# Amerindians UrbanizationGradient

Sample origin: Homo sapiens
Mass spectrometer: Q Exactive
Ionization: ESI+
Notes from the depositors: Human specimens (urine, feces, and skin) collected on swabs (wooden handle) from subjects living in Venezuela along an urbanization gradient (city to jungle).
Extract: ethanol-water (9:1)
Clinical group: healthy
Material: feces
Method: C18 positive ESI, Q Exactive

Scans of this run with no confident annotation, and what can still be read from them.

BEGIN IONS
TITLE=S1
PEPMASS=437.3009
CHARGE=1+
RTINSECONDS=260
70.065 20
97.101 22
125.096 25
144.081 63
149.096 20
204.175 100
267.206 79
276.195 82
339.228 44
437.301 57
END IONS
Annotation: C24H41N2O5+; most likely C24H40N2O5 as [M+H]+. No structure assigned.
Peak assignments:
437.301: precursor
339.228: C18H31N2O4+
276.195: C17H26NO2+
267.206: C15H27N2O2+
204.175: C14H22N+
149.096: C10H13O+
144.081: C10H10N+
125.096: C8H13O+
97.101: C7H13+
70.065: C4H8N+

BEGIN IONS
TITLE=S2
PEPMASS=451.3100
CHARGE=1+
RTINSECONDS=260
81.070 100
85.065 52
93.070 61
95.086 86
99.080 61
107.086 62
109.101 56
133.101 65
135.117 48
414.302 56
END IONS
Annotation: By mass alone: 109.101 C8H13+, 107.086 C8H11+, 95.086 C7H11+, 93.070 C7H9+, 81.070 C6H9+. Formula: undetermined. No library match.

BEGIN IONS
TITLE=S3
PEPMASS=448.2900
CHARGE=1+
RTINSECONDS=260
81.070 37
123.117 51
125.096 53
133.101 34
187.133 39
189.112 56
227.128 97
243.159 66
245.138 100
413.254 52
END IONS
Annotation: Tentative composition C22H42NO8+.
Peak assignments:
413.254: C22H37O7+
245.138: C12H21O5+
243.159: C13H23O4+
227.128: C12H19O4+
189.112: C9H17O4+
187.133: C10H19O3+
125.096: C8H13O+
123.117: C9H15+
81.070: C6H9+

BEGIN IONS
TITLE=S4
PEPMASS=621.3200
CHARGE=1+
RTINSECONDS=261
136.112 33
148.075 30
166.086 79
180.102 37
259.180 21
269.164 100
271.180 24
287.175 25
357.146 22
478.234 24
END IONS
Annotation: By mass alone: 136.112 C9H14N+. Formula: undetermined. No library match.

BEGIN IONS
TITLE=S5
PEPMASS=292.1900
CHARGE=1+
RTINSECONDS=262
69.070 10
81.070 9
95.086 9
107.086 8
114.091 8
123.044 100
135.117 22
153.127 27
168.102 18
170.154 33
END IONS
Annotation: [M+H]+ of C17H25NO3; best candidate, uncertain: N-[(3,4-dihydroxyphenyl)methyl]-8-methylnon-6-enamide, CC(C)C=CCCCCC(=O)NCc1ccc(O)c(O)c1.
Peak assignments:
170.154: C10H20NO+
168.102: C9H14NO2+
153.127: C10H17O+
123.044: C7H7O2+
114.091: C6H12NO+
107.086: C8H11+
95.086: C7H11+
81.070: C6H9+
69.070: C5H9+
Possible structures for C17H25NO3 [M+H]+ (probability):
N-[(3,4-dihydroxyphenyl)methyl]-8-methylnon-6-enamide, CC(C)C=CCCCCC(=O)NCc1ccc(O)c(O)c1, p=59%
other, p=41%

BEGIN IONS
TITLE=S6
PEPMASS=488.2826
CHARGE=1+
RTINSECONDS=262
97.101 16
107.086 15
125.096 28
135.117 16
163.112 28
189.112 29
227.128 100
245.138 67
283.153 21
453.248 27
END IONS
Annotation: Tentative composition C24H42NO9+. Another ion of the same compound would help confirm this.
Peak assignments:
453.248: C24H37O8+
283.153: C15H23O5+
245.138: C12H21O5+
227.128: C12H19O4+
189.112: C9H17O4+
163.112: C11H15O+
125.096: C8H13O+
107.086: C8H11+
97.101: C7H13+

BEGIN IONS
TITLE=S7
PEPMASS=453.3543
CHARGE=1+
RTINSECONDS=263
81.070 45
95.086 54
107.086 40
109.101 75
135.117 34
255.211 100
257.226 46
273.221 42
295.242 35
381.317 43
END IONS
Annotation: C27H49O5+; most likely C27H48O5 as [M+H]+. No structure assigned. Class: Steroids and steroid derivatives.
Peak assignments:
381.317: C27H41O+
109.101: C8H13+
107.086: C8H11+
95.086: C7H11+
81.070: C6H9+

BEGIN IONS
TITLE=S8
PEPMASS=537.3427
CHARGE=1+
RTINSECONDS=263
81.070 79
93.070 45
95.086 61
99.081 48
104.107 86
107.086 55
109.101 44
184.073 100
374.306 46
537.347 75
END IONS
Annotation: By mass alone: 109.101 C8H13+, 107.086 C8H11+, 104.107 C5H14NO+, 95.086 C7H11+, 93.070 C7H9+, 81.070 C6H9+. Possible markers: 104.107 (choline). Formula candidates: C31H45N4O4+ 0.17. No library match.

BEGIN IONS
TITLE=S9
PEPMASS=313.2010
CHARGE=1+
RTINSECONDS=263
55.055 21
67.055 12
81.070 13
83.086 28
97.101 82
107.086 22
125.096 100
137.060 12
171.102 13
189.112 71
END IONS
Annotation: Tentative composition C17H29O5+.
Peak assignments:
189.112: C9H17O4+
171.102: C9H15O3+
137.060: C8H9O2+
125.096: C8H13O+
107.086: C8H11+
97.101: C7H13+
83.086: C6H11+
81.070: C6H9+
67.055: C5H7+
55.055: C4H7+

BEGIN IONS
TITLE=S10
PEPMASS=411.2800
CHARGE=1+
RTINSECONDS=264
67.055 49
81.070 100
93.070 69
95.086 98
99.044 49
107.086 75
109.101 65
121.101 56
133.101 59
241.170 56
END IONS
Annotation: By mass alone: 109.101 C8H13+, 107.086 C8H11+, 95.086 C7H11+, 93.070 C7H9+, 81.070 C6H9+, 67.055 C5H7+. Formula: undetermined. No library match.

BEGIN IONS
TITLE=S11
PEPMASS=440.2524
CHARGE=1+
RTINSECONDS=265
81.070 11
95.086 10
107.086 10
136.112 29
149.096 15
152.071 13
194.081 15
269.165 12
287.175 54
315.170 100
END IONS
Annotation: Tentative composition C25H34N3O4+. This spectrum alone may not be enough to confirm it.
Peak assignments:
315.170: C18H23N2O3+
287.175: C17H23N2O2+
269.165: C17H21N2O+
194.081: C10H12NO3+
152.071: C8H10NO2+
149.096: C10H13O+
136.112: C9H14N+
107.086: C8H11+
95.086: C7H11+
81.070: C6H9+

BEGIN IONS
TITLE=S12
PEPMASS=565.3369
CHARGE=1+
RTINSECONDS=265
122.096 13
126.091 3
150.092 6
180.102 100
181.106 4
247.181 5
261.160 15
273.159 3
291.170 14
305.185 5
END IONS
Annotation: Tentative composition C32H45N4O5+. A better scan would help confirm this.
Peak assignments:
305.185: C17H25N2O3+
291.170: C16H23N2O3+
261.160: C15H21N2O2+
247.181: C15H23N2O+
180.102: C10H14NO2+
150.092: C9H12NO+
122.096: C8H12N+

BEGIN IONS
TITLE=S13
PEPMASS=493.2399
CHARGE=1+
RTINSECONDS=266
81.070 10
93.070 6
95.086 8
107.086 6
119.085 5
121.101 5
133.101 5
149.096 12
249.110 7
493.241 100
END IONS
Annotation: C24H38NaO9+; most likely C24H38O9 as [M+Na]+. No structure assigned.
Peak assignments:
493.241: precursor
249.110: C12H18NaO4+
149.096: C10H13O+
119.085: C9H11+
107.086: C8H11+
95.086: C7H11+
93.070: C7H9+
81.070: C6H9+

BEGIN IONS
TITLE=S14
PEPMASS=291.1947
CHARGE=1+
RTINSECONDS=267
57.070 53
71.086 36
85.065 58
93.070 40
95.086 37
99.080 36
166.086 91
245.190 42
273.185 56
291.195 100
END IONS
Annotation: Composition C18H27O3+; not identified further.
Peak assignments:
291.195: precursor
273.185: C18H25O2+
245.190: C17H25O+
99.080: C6H11O+
95.086: C7H11+
93.070: C7H9+
85.065: C5H9O+
71.086: C5H11+
57.070: C4H9+

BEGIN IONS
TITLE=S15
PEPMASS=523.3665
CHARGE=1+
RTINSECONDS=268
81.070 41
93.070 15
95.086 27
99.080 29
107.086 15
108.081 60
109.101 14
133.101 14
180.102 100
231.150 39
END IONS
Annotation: By mass alone: 109.101 C8H13+, 108.081 C7H10N+, 107.086 C8H11+, 95.086 C7H11+, 93.070 C7H9+, 81.070 C6H9+. Formula: undetermined. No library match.

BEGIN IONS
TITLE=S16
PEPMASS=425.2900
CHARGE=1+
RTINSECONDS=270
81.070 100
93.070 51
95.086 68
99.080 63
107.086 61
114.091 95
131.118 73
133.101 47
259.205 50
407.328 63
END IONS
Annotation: Tentative composition C24H41O6+.
Peak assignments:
259.205: C18H27O+
107.086: C8H11+
99.080: C6H11O+
95.086: C7H11+
93.070: C7H9+
81.070: C6H9+

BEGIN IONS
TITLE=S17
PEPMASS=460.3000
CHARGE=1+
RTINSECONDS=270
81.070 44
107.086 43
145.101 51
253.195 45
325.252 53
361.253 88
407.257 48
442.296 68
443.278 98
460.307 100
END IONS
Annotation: By mass alone: 145.101 C11H13+, 107.086 C8H11+, 81.070 C6H9+. Formula: undetermined. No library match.

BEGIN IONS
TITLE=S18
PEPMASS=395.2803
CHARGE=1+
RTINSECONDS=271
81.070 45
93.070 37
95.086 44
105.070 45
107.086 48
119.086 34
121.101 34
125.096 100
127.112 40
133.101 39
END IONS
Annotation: Tentative composition C23H39O5+. Another ion of the same compound would help confirm this.
Peak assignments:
127.112: C8H15O+
125.096: C8H13O+
119.086: C9H11+
107.086: C8H11+
105.070: C8H9+
95.086: C7H11+
93.070: C7H9+
81.070: C6H9+

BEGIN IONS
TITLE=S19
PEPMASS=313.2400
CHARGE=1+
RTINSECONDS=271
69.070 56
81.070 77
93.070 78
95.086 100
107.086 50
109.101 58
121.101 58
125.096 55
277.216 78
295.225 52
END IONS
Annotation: By mass alone: 109.101 C8H13+, 107.086 C8H11+, 95.086 C7H11+, 93.070 C7H9+, 81.070 C6H9+, 69.070 C5H9+. Formula: undetermined. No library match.

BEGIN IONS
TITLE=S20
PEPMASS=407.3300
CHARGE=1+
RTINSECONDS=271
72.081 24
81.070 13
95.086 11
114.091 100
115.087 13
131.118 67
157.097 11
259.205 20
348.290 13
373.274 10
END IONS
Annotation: C24H43N2O3+; most likely C24H42N2O3 as [M+H]+. No structure assigned.
Peak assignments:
348.290: C22H38NO2+
259.205: C18H27O+
157.097: C7H13N2O2+
131.118: C6H15N2O+
115.087: C5H11N2O+
114.091: C6H12NO+
95.086: C7H11+
81.070: C6H9+
72.081: C4H10N+

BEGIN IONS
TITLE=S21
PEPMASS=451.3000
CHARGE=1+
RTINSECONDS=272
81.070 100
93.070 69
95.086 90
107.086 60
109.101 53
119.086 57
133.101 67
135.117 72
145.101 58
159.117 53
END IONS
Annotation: By mass alone: 159.117 C12H15+, 145.101 C11H13+, 119.086 C9H11+, 109.101 C8H13+, 107.086 C8H11+, 95.086 C7H11+, 93.070 C7H9+, 81.070 C6H9+. Formula candidates: C33H39O+ 0.17; C21H43N2O8+ 0.11. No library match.

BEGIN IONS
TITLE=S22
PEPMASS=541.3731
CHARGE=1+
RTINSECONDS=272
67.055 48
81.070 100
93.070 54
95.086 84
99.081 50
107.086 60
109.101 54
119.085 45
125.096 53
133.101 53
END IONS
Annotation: By mass alone: 119.085 C9H11+, 109.101 C8H13+, 107.086 C8H11+, 95.086 C7H11+, 93.070 C7H9+, 81.070 C6H9+, 67.055 C5H7+. Formula candidates: C30H53O8+ 0.45. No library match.

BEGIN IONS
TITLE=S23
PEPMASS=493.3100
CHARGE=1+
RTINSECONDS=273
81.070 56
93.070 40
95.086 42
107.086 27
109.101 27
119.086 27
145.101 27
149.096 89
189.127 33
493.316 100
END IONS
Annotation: By mass alone: 145.101 C11H13+, 119.086 C9H11+, 109.101 C8H13+, 107.086 C8H11+, 95.086 C7H11+, 93.070 C7H9+, 81.070 C6H9+. Formula candidates: C27H45N2O4S+ 0.15; C35H41O2+ 0.09. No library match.

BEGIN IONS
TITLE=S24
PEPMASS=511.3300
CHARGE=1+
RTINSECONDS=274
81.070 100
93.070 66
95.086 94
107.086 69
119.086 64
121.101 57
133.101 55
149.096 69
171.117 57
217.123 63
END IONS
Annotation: Tentative composition C24H48NO10+. What was isolated is the M+1 isotope of that ion.

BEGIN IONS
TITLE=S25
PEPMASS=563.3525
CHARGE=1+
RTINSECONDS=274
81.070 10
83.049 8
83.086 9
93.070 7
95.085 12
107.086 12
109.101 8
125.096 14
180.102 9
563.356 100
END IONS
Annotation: By mass alone: 109.101 C8H13+, 107.086 C8H11+, 95.085 C7H11+, 93.070 C7H9+, 83.086 C6H11+, 81.070 C6H9+. Formula candidates: C27H51N2O10+ 0.12. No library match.

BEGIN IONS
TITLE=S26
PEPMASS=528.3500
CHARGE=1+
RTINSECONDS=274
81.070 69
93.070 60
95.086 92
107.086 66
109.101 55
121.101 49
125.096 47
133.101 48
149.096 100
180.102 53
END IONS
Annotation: Tentative composition C28H50NO8+. A better scan would help confirm this.
Peak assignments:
180.102: C10H14NO2+
149.096: C10H13O+
125.096: C8H13O+
109.101: C8H13+
107.086: C8H11+
95.086: C7H11+
93.070: C7H9+
81.070: C6H9+

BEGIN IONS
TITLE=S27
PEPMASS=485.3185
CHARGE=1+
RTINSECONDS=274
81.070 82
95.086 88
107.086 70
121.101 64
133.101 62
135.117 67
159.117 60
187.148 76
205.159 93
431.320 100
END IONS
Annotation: By mass alone: 159.117 C12H15+, 107.086 C8H11+, 95.086 C7H11+, 81.070 C6H9+. Formula: undetermined. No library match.

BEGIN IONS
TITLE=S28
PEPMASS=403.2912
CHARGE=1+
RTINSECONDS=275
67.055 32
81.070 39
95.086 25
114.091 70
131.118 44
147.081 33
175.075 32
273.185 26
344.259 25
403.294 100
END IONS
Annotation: By mass alone: 95.086 C7H11+, 81.070 C6H9+, 67.055 C5H7+. Formula candidates: C19H39N4O5+ 0.21. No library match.

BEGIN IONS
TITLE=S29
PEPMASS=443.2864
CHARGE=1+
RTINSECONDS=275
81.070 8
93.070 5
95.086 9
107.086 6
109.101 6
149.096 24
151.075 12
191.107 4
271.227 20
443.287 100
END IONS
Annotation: C24H40N2NaO4+; most likely C24H40N2O4 as [M+Na]+. No structure assigned. Another ion of the same compound would help confirm this.
Peak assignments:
443.287: precursor
271.227: C16H31O3+
191.107: C12H15O2+
151.075: C9H11O2+
149.096: C10H13O+
109.101: C8H13+
107.086: C8H11+
95.086: C7H11+
93.070: C7H9+
81.070: C6H9+

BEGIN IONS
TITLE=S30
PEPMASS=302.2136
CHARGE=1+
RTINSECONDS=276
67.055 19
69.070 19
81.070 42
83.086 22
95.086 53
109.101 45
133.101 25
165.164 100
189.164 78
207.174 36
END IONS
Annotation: Tentative composition C16H32NO2S+.
Peak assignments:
207.174: C14H23O+
189.164: C14H21+
165.164: C12H21+
109.101: C8H13+
95.086: C7H11+
83.086: C6H11+
81.070: C6H9+
69.070: C5H9+
67.055: C5H7+
